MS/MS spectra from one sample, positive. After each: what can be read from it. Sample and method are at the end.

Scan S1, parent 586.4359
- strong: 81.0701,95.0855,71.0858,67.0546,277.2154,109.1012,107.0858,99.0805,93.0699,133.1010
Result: By mass alone: 109.1012 C8H13+, 107.0858 C8H11+, 95.0855 C7H11+, 93.0699 C7H9+, 81.0701 C6H9+, 71.0858 C5H11+, 67.0546 C5H7+. Observed at 312 s.

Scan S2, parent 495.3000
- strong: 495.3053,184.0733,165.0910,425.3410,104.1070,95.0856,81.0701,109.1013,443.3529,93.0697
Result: By mass alone: 109.1013 C8H13+, 104.1070 C5H14NO+, 95.0856 C7H11+, 93.0697 C7H9+, 81.0701 C6H9+. Observed at 314 s.

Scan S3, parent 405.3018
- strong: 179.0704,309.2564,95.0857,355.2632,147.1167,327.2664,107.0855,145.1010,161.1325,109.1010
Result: [M+H]+ of C25H40O4; a weak lead is methyl (3alpha)-3-hydroxy-12-oxocholan-24-oate, COC(=O)CCC(C)C1CCC2C3CCC4CC(O)CCC4(C)C3CC(=O)C12C or something close to it. Likely class: Steroids and steroid derivatives. Observed at 316 s.
Assigned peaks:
- 95.0857 C7H11+
- 107.0855 C8H11+
- 109.1010 C8H13+
- 145.1010 C11H13+
- 147.1167 C11H15+
- 161.1325 C12H17+
- 179.0704 C10H11O3+
- 309.2564 C23H33+ (loss of C2H8O4)
- 327.2664 C23H35O+ (loss of C2H6O3)
- 355.2632 C24H35O2+ (loss of CH6O2)

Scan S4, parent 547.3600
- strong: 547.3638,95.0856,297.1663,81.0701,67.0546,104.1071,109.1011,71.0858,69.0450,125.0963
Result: By mass alone: 109.1011 C8H13+, 104.1071 C5H14NO+, 95.0856 C7H11+, 81.0701 C6H9+, 71.0858 C5H11+, 69.0450 C3H5N2+, 67.0546 C5H7+. Candidate ion formulas, none certain: C27H51N2O9+ (score 0.09, explains 100%). Observed at 317 s.

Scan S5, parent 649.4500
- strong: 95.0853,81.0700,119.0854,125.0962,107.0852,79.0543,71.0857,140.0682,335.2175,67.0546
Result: By mass alone: 119.0854 C9H11+, 107.0852 C8H11+, 95.0853 C7H11+, 81.0700 C6H9+, 79.0543 C6H7+, 71.0857 C5H11+, 67.0546 C5H7+. Observed at 317 s.

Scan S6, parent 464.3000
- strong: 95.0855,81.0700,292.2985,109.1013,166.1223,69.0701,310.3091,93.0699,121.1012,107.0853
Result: Ion formula probably C26H42NO6+. Observed at 317 s.
Assigned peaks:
- 69.0701 C5H9+
- 81.0700 C6H9+
- 93.0699 C7H9+
- 95.0855 C7H11+
- 107.0853 C8H11+
- 109.1013 C8H13+
- 166.1223 C10H16NO+
- 292.2985 C20H38N+

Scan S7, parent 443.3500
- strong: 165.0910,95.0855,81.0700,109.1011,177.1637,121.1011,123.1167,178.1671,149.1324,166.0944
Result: Likely formula C29H46O3 ([M+H]+, ion C29H47O3+). Observed at 318 s.
Assigned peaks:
- 81.0700 C6H9+
- 95.0855 C7H11+
- 109.1011 C8H13+
- 123.1167 C9H15+
- 149.1324 C11H17+
- 165.0910 C10H13O2+
- 177.1637 C13H21+

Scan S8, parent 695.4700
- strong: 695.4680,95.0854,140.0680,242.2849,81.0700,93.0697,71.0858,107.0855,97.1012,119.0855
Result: By mass alone: 119.0855 C9H11+, 107.0855 C8H11+, 97.1012 C7H13+, 95.0854 C7H11+, 93.0697 C7H9+, 81.0700 C6H9+, 71.0858 C5H11+. Observed at 319 s.

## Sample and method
Species: Mus musculus
MS platform: Q Exactive
Preparation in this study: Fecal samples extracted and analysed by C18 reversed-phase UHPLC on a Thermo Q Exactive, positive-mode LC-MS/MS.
Latitude and longitude as deposited: 42.06 N, 87.67 W
Treatment: control (no sleep disruption)
Medium: regular chow diet
Strain: C57BL/6N
Time: before sleep disruption
Material: feces
Method: C18 RP UHPLC, Q Exactive, positive mode
Project: ONR MouseStudy
Keywords: Sleep Disruption
